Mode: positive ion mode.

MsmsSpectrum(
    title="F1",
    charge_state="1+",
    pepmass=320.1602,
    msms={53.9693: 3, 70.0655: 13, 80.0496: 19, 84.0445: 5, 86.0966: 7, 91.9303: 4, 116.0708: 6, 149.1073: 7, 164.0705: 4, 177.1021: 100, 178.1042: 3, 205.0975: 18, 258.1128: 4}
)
Best ion formula, uncertain: C16H22N3O4+. Another ion of the same compound would help confirm this. Observed at 2.7 min.
Peak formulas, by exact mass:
- 70.0655 = C4H8N+
- 80.0496 = C5H6N+
- 84.0445 = C4H6NO+
- 86.0966 = C5H12N+
- 116.0708 = C5H10NO2+
- 149.1073 = C9H13N2+
- 164.0705 = C9H10NO2+
- 177.1021 = C10H13N2O+
- 205.0975 = C11H13N2O2+

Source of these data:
Organism or sample type: Homo sapiens
MS platform: Q Exactive
Preparation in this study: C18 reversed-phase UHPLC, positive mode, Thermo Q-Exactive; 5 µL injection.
Sample: time: 12:00; method: C18 reversed-phase, positive mode, Q Exactive
Study: SEED - - part 1 Jan 2018
